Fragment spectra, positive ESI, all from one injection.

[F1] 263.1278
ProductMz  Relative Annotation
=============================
 119.0857        45  C9H11+
 157.1013        55 C12H13+
 161.0959        58 C11H13O+
 175.0751        53 C11H11O2+ (loss of C4H8O2)
 175.1118        63 C12H15O+ (loss of C3H4O3)
 189.0908        62 C12H13O2+ (loss of C3H6O2)
 203.0706        68 C12H11O3+ (loss of C3H8O)
 203.1061       100
 217.1220        63 C14H17O2+ (loss of CH2O2)
 263.1286        90 precursor
What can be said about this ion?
Composition C15H19O4+; not identified further. (p = 1.00). tR 5.8 min.

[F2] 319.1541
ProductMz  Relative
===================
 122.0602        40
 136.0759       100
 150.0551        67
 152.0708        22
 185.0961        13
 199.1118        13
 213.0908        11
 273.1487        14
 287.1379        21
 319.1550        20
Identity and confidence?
Composition C18H23O5+; not identified further. Some main peaks are unassigned, so the spectrum may be mixed. tR 5.5 min.

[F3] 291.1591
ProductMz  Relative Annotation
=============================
 157.1013        50 C12H13+
 171.1165        51 C13H15+
 189.0906        40 C12H13O2+
 199.1115        39 C14H15O+ (loss of C3H8O3)
 203.1067        41 C13H15O2+ (loss of C4H8O2)
 217.1219        44 C14H17O2+ (loss of C3H6O2)
 231.1010        67
 231.1384        45 C15H19O2+ (loss of C2H4O2)
 245.1536        55 C16H21O2+ (loss of CH2O2)
 291.1590       100 precursor
Identity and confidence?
Composition C17H23O4+; not identified further. (p = 1.00). tR 6.9 min.

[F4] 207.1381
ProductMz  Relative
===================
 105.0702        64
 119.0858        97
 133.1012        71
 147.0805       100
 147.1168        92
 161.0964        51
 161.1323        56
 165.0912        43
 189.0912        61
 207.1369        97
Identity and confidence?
Precursor loses C3H6 to 165.0912, CH2O2 to 161.1323, C2H6O to 161.0964, C2H4O2 to 147.1168. Ranked ion formulas (unconfirmed): C13H19O2+, score 0.91. Under C13H19O2+: peaks explained: 165.0912 C10H13O2+, 161.1323 C12H17+, 161.0964 C11H13O+, 147.1168 C11H15+, 147.0805 C10H11O+, 133.1012 C10H13+, 119.0858 C9H11+, 105.0702 C8H9+. tR 7.0 min.

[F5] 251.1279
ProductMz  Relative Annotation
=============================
 135.0804        50 C9H11O+
 145.1012        64 C11H13+
 149.0960        56 C10H13O+
 163.0754        70 C10H11O2+ (loss of C4H8O2)
 163.1116        52 C11H15O+ (loss of C3H4O3)
 177.0909        50 C11H13O2+ (loss of C3H6O2)
 191.0702        66 C11H11O3+ (loss of C3H8O)
 191.1065        97 C12H15O2+ (loss of C2H4O2)
 205.1222        63 C13H17O2+ (loss of CH2O2)
 251.1278       100 precursor
Identity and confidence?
Likely formula C14H18O4 ([M+H]+, ion C14H19O4+). (p = 0.84). tR 5.4 min.

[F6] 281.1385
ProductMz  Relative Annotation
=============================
 161.0962        27 C11H13O+
 175.1118        37 C12H15O+
 185.0808        31 C9H13O4+ (loss of C6H8O)
 189.0908        29 C12H13O2+ (loss of C3H8O3)
 203.1062        40 C13H15O2+ (loss of C2H6O3)
 207.1012        84 C12H15O3+ (loss of C3H6O2)
 221.1166        69
 235.1316        25
 249.1124        27 C14H17O4+ (loss of CH4O)
 281.1385       100 precursor
Identity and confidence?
Likely formula C15H20O5 ([M+H]+, ion C15H21O5+). (p = 0.86). tR 5.3 min.

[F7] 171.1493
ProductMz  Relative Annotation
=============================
  55.0549        13   C4H7+
  72.0450        89 C3H6NO+ (loss of C6H13N)
  83.0861        25 C6H11+ (loss of C3H8N2O)
  89.0715       100 C3H9N2O+ (loss of C6H10)
 128.0624        12
 130.9667        11
 143.0857        28
 148.9772        31
 156.0937        32
 171.1495        84 precursor
What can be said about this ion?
Tentatively 3-Cyclohexyl-1,1-dimethylurea, CN(C)C(=O)NC1CCCCC1 (C9H18N2O, [M+H]+). (p = 0.54). tR 8.4 min.
Candidates for C9H18N2O [M+H]+, with the chance of each: 3-Cyclohexyl-1,1-dimethylurea, CN(C)C(=O)NC1CCCCC1 (0.54); none of these (0.46)

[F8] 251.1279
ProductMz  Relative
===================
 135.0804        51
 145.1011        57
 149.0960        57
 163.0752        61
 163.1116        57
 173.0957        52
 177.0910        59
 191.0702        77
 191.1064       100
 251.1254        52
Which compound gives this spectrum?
Precursor loses C2H4O2 to 191.1064. Small ions: 149.0960 C10H13O+, 145.1011 C11H13+, 135.0804 C9H11O+. tR 7.2 min.

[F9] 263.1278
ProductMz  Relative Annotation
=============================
 109.0287       100 C6H5O2+
 157.1012        40 C12H13+
 161.0960        36 C11H13O+
 175.0753        33 C11H11O2+ (loss of C4H8O2)
 175.1118        44 C12H15O+ (loss of C3H4O3)
 189.0909        40 C12H13O2+ (loss of C3H6O2)
 203.0706        37 C12H11O3+ (loss of C3H8O)
 203.1064        66 C13H15O2+ (loss of C2H4O2)
 217.1221        47 C14H17O2+ (loss of CH2O2)
 263.1282        73 precursor
Identity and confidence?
Likely formula C15H18O4 ([M+H]+, ion C15H19O4+). (p = 0.84). tR 5.9 min.

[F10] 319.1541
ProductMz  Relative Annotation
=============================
 157.1015        63 C12H13+
 171.1166        50 C13H15+
 185.0963        54 C13H13O+
 199.1117        75 C14H15O+
 213.0911        50 C14H13O2+
 213.1268        77
 241.1226        59 C16H17O2+ (loss of C2H6O3)
 259.1334        67 C16H19O3+ (loss of C2H4O2)
 273.1485        64 C17H21O3+ (loss of CH2O2)
 319.1539       100 precursor
Identity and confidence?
Composition C18H23O5+; not identified further. (p = 1.00). tR 5.7 min.

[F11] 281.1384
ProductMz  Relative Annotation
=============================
 119.0859        47  C9H11+
 133.1013        54 C10H13+
 147.0804        49 C10H11O+
 161.0962        83 C11H13O+
 175.0752        45 C11H11O2+
 175.1120        76 C12H15O+
 189.0907        51 C12H13O2+ (loss of C3H8O3)
 203.1066        65 C13H15O2+ (loss of C2H6O3)
 217.1219        39 C14H17O2+ (loss of CH2O2 + H2O)
 221.1164       100
Best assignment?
Composition C15H21O5+; not identified further. (p = 1.00). tR 5.7 min.

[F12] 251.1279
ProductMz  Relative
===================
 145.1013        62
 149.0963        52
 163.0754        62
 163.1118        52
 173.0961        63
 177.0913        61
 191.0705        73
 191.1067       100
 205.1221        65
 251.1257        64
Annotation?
Precursor loses CH2O2 to 205.1221, C2H4O2 to 191.1067. Small ions: 173.0961 C12H13O+, 163.1118 C11H15O+, 149.0963 C10H13O+, 145.1013 C11H13+. tR 5.5 min.

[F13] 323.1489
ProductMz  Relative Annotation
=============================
 161.0959        60 C11H13O+
 175.0755        57 C11H11O2+
 185.0964        55 C13H13O+
 189.0909        71 C12H13O2+
 203.1067       100 C13H15O2+
 217.1224        85 C14H17O2+
 231.1004        70
 245.1169        74 C15H17O3+ (loss of C2H6O3)
 263.1276        55 C15H19O4+ (loss of C2H4O2)
 323.1530        56 precursor
Annotation?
Likely formula C17H22O6 ([M+H]+, ion C17H23O6+). (p = 0.88). tR 5.9 min.

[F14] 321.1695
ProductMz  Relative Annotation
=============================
 107.0859        44  C8H11+
 159.0801        46 C11H11O+
 173.0962        61 C12H13O+
 187.1118        54 C13H15O+
 201.0912        47 C13H13O2+
 201.1270        47 C14H17O+
 215.1061        54
 243.1378        49 C16H19O2+ (loss of C2H6O3)
 261.1486        48 C16H21O3+ (loss of C2H4O2)
 321.1692       100 precursor
Best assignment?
Likely formula C18H24O5 ([M+H]+, ion C18H25O5+). (p = 0.75). tR 6.9 min.

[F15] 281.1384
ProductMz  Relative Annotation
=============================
 119.0858        53  C9H11+
 133.1014        63 C10H13+
 147.0806        51 C10H11O+
 147.1168        43 C11H15+
 161.0600        46 C10H9O2+
 161.0962       100 C11H13O+
 175.1117        77 C12H15O+
 189.0912        66 C12H13O2+ (loss of C3H8O3)
 203.1067        81 C13H15O2+ (loss of C2H6O3)
 221.1166        92
What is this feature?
Likely formula C15H20O5 ([M+H]+, ion C15H21O5+). (p = 0.87). tR 6.5 min.

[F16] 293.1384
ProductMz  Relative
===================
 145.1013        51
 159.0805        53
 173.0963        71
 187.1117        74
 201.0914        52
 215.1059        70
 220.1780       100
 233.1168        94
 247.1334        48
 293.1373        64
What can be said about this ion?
Precursor loses CH2O2 to 247.1334, C2H4O2 to 233.1168. Small ions: 159.0805 C11H11O+, 145.1013 C11H13+. tR 6.2 min.

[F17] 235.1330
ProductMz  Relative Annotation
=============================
 119.0857        59  C9H11+
 133.1012        42 C10H13+
 147.0805        66 C10H11O+ (loss of C4H8O2)
 147.1169        39 C11H15+ (loss of C3H4O3)
 161.0962        48 C11H13O+ (loss of C3H6O2)
 175.0750       100 C11H11O2+ (loss of C3H8O)
 175.1118        68 C12H15O+ (loss of C2H4O2)
 189.0909        40 C12H13O2+ (loss of C2H6O)
 189.1274        43 C13H17O+ (loss of CH2O2)
 235.1328        83 precursor
What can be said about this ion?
Likely formula C14H18O3 ([M+H]+, ion C14H19O3+). (p = 0.79). tR 5.9 min.

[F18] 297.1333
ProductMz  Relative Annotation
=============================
 135.0802        48 C9H11O+
 159.0806        60 C11H11O+
 163.0756        50 C10H11O2+
 173.0961        65 C12H13O+
 177.0911        86 C11H13O2+
 191.1065        91 C12H15O2+
 205.0853        74
 219.1010       100
 233.1170        48 C14H17O3+ (loss of CH2O2 + H2O)
 247.0959        48
Which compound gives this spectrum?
Likely formula C15H20O6 ([M+H]+, ion C15H21O6+). (p = 0.94). tR 5.4 min.

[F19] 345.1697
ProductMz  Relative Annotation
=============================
 157.1015        37 C12H13+
 211.1122        42 C15H15O+
 225.1278        37 C16H17O+
 239.1073        36 C16H15O2+
 267.1375        39
 285.1126        40 C17H17O4+ (loss of C3H8O)
 285.1490        44 C18H21O3+ (loss of C2H4O2)
 299.1639        49
 327.1585        41
 345.1693       100 precursor
What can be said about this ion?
Composition C20H25O5+; not identified further. (p = 1.00). tR 6.6 min.

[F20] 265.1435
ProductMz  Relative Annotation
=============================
 135.0808        58 C9H11O+
 145.1011        59 C11H13+
 159.1168        66 C12H15+
 177.0910        48 C11H13O2+ (loss of C4H8O2)
 187.1118        65 C13H15O+ (loss of C2H6O3)
 191.1063        54 C12H15O2+ (loss of C3H6O2)
 205.0859        67 C12H13O3+ (loss of C3H8O)
 205.1217       100
 219.1374        56
 265.1450        65 precursor
What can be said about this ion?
Composition C15H21O4+; not identified further. (p = 1.00). tR 7.1 min.

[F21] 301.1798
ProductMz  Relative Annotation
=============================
 135.0806        13 C9H11O+
 171.1172        13 C13H15+
 173.0961        12 C12H13O+
 199.1117        14 C14H15O+
 213.1268        12
 240.2322       100
 241.1225        17 C16H17O2+ (loss of C3H8O)
 255.1396        13 C17H19O2+ (loss of C2H6O)
 283.1694        14 C19H23O2+ (loss of H2O)
 301.1804        35 precursor
Annotation?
Composition C19H25O3+; not identified further. (p = 1.00). tR 8.3 min.

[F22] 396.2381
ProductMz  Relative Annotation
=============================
  74.0971        76 C4H12N+
  83.0497       100  C5H7O+
  95.0497        11  C6H7O+
  95.0861        11  C7H11+
 107.0861        11  C8H11+
 115.0758        14 C6H11O2+
 123.0805        12 C8H11O+
 143.0703         9 C7H11O3+
 165.0912        18 C10H13O2+
 179.1435        10 C12H19O+
What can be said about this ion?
Best ion formula, uncertain: C21H34NO6+. (p = 0.75). tR 7.4 min.

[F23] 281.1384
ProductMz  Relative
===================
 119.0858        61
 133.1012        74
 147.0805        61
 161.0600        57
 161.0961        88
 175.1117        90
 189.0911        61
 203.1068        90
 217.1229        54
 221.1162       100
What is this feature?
Precursor loses CH2O2 + H2O to 217.1229, C6H10O5 to 119.0858. Small ions: 161.0961 C11H13O+, 147.0805 C10H11O+, 133.1012 C10H13+, 119.0858 C9H11+. tR 5.9 min.

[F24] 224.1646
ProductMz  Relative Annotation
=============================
 136.0757         4
 150.0904         5
 152.1072         9 C9H14NO+ (loss of C4H8O)
 155.9751         3
 163.0991         8
 164.1068        39 C10H14NO+ (loss of C3H8O)
 178.1216         6
 180.1385         4
 206.1540        96 C13H20NO+ (loss of H2O)
 224.1646       100 precursor
What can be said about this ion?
Likely formula C13H21NO2 ([M+H]+, ion C13H22NO2+). (p = 0.85). tR 7.5 min.

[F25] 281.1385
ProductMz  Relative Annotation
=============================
 133.1015        52 C10H13+
 151.0755        55 C9H11O2+
 161.0963        68 C11H13O+
 175.1120       100 C12H15O+
 189.0910        54 C12H13O2+ (loss of C3H8O3)
 203.1065        85 C13H15O2+ (loss of C2H6O3)
 217.1224        94 C14H17O2+ (loss of CH2O2 + H2O)
 221.1164        79
 235.1328        62 C14H19O3+ (loss of CH2O2)
 281.1401        57 precursor
Best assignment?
Likely formula C15H20O5 ([M+H]+, ion C15H21O5+). (p = 0.87). tR 5.6 min.

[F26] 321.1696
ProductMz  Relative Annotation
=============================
 159.0806        68 C11H11O+
 173.0962       100 C12H13O+
 187.1120        81 C13H15O+
 201.0908        81 C13H13O2+
 201.1267        67
 215.1067        98 C14H15O2+
 229.1224        82 C15H17O2+ (loss of C3H8O3)
 243.1014        84 C15H15O3+ (loss of C3H10O2)
 261.1128        80 C15H17O4+ (loss of C3H8O)
 321.1699        91 precursor
Which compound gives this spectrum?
Likely formula C18H24O5 ([M+H]+, ion C18H25O5+). (p = 0.84). tR 5.7 min.

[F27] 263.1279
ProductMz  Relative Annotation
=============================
 157.1012        54 C12H13+
 161.0961        54 C11H13O+
 175.0754        50 C11H11O2+ (loss of C4H8O2)
 175.1118        72 C12H15O+ (loss of C3H4O3)
 189.0915        56 C12H13O2+ (loss of C3H6O2)
 189.1278        46 C13H17O+ (loss of C2H2O3)
 203.0705        92 C12H11O3+ (loss of C3H8O)
 203.1061       100
 217.1227        57 C14H17O2+ (loss of CH2O2)
 263.1286        82 precursor
What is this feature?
Composition C15H19O4+; not identified further. (p = 1.00). tR 6.3 min.

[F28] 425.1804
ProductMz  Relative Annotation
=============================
  74.0970       100
  83.0499        22  C5H7O+
  93.0705        26   C7H9+
 109.0656        29  C7H9O+
 119.0860        22  C9H11+
 135.0812        25 C9H11O+
 159.0816        25 C11H11O+
 199.1136        27
 213.0929        23
 227.1078        29 C15H15O2+
Annotation?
Best ion formula, uncertain: C21H29O9+. (p = 0.57). tR 6.0 min.

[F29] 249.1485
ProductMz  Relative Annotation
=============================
 119.0858        60  C9H11+
 133.1013        51 C10H13+
 147.0807        44 C10H11O+
 161.0959        60 C11H13O+ (loss of C4H8O2)
 175.0756        60 C11H11O2+ (loss of C4H10O)
 175.1120        58 C12H15O+ (loss of C3H6O2)
 189.0910        77 C12H13O2+ (loss of C3H8O)
 189.1274        90 C13H17O+ (loss of C2H4O2)
 217.0857        67
 249.1491       100 precursor
Best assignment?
Likely formula C15H20O3 ([M+H]+, ion C15H21O3+). (p = 0.84). tR 8.1 min.

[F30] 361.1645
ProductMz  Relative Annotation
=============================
  74.0971        34
 185.0962        38 C13H13O+
 227.1066        42 C15H15O2+
 241.1218        43
 255.1382        40 C17H19O2+
 269.1168        36
 283.1320        38
 301.1429        38
 315.1593        46 C19H23O4+ (loss of CH2O2)
 361.1661       100 precursor
Identity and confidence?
Likely formula C20H24O6 ([M+H]+, ion C20H25O6+). (p = 0.83). tR 6.4 min.

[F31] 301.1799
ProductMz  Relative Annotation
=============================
 171.1171        16 C13H15+
 185.0959        14 C13H13O+
 199.1113        14 C14H15O+
 213.1272        13 C15H17O+ (loss of C4H8O2)
 227.1062        13 C15H15O2+ (loss of C4H10O)
 240.2322       100
 241.1233        25 C16H17O2+ (loss of C3H8O)
 241.1544        15
 283.1680        17
 301.1790        34 precursor
What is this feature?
Composition C19H25O3+; not identified further. (p = 1.00). tR 8.6 min.

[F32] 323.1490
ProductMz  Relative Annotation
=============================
 119.0859        62  C9H11+
 175.0753        63 C11H11O2+
 175.1120        69 C12H15O+
 189.0910        70 C12H13O2+
 203.1061       100
 217.1221        73 C14H17O2+
 231.1014        74 C14H15O3+ (loss of C3H8O3)
 245.1168        92
 263.1274        59 C15H19O4+ (loss of C2H4O2)
 323.1482        87 precursor
What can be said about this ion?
Likely formula C17H22O6 ([M+H]+, ion C17H23O6+). (p = 0.91). tR 5.8 min.

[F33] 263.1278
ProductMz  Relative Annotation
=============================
 157.1013        43 C12H13+
 161.0964        45 C11H13O+
 175.1119        47 C12H15O+ (loss of C3H4O3)
 189.0908        43 C12H13O2+ (loss of C3H6O2)
 203.0708        51 C12H11O3+ (loss of C3H8O)
 203.1066        76 C13H15O2+ (loss of C2H4O2)
 213.0547        42
 217.1224        58 C14H17O2+ (loss of CH2O2)
 231.0650       100
 263.1288        66 precursor
Best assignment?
Composition C15H19O4+; not identified further. (p = 1.00). tR 5.7 min.

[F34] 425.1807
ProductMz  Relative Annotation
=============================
  74.0970       100
  83.0495        21  C5H7O+
  95.0494        23  C6H7O+
 107.0856        20  C8H11+
 109.0650        22  C7H9O+
 151.0751        21 C9H11O2+
 189.0907        20 C12H13O2+
 227.1060        21
 269.1163        22
 425.1812        22 precursor
Identity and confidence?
Best ion formula, uncertain: C21H29O9+. (p = 0.78). tR 6.1 min.

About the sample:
Source given for the study: environmental samples
MS platform: Q Exactive HF
Preparation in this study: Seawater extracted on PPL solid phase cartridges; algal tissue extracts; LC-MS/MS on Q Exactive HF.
This injection: water position: Benthos; extract: PPL solid phase extraction; setting: kelp forest site 1; material: seawater dissolved organic matter
Title: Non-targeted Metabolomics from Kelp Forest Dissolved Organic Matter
